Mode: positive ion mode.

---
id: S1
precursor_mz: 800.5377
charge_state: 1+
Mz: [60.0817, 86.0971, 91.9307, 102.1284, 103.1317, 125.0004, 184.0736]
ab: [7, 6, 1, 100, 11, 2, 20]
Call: By mass alone: 102.1284 C6H16N+, 86.0971 C5H12N+, 60.0817 C3H10N+. No confident formula. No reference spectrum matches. Observed at 12.5 min.

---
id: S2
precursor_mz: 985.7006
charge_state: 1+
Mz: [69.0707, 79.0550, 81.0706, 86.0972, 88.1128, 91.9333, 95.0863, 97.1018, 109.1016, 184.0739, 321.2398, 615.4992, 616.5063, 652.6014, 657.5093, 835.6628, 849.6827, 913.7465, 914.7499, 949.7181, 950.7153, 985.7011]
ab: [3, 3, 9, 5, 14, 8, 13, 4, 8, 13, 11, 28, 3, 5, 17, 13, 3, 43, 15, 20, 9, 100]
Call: By mass alone: 95.0863 C7H11+, 88.1128 C5H14N+, 81.0706 C6H9+. No confident formula. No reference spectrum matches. Observed at 14.3 min.

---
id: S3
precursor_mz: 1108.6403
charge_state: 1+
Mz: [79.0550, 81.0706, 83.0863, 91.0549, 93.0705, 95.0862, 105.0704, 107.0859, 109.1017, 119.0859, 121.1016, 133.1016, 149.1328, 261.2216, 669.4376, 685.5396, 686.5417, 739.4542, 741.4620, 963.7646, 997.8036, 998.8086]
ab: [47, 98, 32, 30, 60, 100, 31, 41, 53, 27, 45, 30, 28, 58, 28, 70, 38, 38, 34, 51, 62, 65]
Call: By mass alone: 95.0862 C7H11+, 93.0705 C7H9+, 81.0706 C6H9+. No confident formula. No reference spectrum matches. Observed at 15.0 min.

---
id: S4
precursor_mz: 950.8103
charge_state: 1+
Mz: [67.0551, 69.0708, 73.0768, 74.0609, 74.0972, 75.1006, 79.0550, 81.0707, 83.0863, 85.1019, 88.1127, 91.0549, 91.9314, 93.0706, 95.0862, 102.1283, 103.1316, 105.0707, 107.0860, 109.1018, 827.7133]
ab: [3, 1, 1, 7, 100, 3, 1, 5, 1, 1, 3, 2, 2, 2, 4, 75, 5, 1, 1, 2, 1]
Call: Ion formula probably C61H108NO6+. This scan alone may not settle the call. Estimated probability 0.77. Observed at 15.7 min.

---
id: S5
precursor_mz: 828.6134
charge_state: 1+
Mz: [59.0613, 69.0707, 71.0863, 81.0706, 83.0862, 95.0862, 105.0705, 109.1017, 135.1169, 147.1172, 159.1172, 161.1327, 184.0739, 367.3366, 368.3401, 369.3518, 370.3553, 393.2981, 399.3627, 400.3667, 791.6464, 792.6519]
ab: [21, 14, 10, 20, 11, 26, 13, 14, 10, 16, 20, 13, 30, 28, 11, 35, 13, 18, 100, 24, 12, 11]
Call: By mass alone: 95.0862 C7H11+, 81.0706 C6H9+, 59.0613 C2H7N2+. No confident formula. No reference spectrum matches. Observed at 15.7 min.

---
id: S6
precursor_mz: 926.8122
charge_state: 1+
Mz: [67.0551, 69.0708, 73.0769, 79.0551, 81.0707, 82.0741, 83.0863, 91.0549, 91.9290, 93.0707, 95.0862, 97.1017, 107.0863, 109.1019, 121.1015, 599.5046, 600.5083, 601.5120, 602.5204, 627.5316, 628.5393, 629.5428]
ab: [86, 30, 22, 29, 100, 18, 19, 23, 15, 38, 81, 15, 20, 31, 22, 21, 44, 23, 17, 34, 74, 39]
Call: Ion formula probably C59H108NO6+. Estimated probability 0.83. Observed at 16.3 min.

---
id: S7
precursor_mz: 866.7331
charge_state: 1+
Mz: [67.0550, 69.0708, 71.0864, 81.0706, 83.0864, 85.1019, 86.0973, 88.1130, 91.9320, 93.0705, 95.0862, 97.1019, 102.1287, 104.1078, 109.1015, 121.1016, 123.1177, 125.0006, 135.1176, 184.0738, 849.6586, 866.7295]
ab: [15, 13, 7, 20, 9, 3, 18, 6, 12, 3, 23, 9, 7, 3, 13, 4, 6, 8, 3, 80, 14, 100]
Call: By mass alone: 95.0862 C7H11+, 86.0973 C5H12N+, 81.0706 C6H9+. No confident formula. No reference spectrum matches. Observed at 16.3 min.

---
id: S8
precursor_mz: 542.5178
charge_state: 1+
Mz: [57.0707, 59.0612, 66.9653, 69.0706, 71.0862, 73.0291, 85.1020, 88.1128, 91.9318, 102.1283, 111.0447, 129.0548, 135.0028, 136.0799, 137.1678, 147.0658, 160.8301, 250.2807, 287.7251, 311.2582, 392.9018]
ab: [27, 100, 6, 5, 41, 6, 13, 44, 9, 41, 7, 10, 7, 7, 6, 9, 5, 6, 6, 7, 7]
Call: By mass alone: 102.1283 C6H16N+, 88.1128 C5H14N+, 59.0612 C2H7N2+. No confident formula. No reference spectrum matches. Observed at 18.9 min.

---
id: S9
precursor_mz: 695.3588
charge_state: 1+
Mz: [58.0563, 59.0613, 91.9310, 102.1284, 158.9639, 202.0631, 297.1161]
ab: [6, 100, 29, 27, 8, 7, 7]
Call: By mass alone: 102.1284 C6H16N+, 59.0613 C2H7N2+. No confident formula. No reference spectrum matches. Observed at 18.9 min.

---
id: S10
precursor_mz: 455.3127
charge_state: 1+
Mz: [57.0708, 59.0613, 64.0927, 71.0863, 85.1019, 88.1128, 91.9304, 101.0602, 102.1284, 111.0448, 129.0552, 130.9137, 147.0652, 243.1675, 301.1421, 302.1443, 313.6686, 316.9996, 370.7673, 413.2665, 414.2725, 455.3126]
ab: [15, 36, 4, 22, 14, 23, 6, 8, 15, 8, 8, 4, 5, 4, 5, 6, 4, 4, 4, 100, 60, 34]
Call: Losses from the precursor: C3H6 to 413.2665. Ion formula probably C27H44NaO4+. Estimated probability 0.58. Observed at 18.9 min.
Structure candidates for C27H44O4 [M+Na]+, most likely first: 1-O-hexadecyl 2-O-propan-2-yl benzene-1,2-dicarboxylate, CCCCCCCCCCCCCCCCOC(=O)c1ccccc1C(=O)OC(C)C: 29% | not listed: 71%

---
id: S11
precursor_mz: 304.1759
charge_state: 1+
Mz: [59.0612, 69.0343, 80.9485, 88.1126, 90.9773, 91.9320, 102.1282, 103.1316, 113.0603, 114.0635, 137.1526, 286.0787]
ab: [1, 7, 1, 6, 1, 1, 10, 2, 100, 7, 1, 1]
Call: [M+NH4]+ of C14H22O6; best candidate, uncertain: C=C(C)C(=O)OCCOCCOCCOC(=O)C(=C)C. Class: Carboxylic acids and derivatives. Estimated probability 0.51. Observed at 19.0 min.
Structure candidates for C14H22O6 [M+NH4]+, most likely first: C=C(C)C(=O)OCCOCCOCCOC(=O)C(=C)C: 51% | not listed: 49%

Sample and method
Source: Homo sapiens
Instrument: Q-Exactive
Preparation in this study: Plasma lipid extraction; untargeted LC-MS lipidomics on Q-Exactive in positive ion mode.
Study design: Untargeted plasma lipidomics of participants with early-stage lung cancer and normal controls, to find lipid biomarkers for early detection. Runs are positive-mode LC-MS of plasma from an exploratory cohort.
Method: positive mode LC-MS, Q-Exactive
Clinical group: early-stage lung cancer
Material: plasma
Dataset: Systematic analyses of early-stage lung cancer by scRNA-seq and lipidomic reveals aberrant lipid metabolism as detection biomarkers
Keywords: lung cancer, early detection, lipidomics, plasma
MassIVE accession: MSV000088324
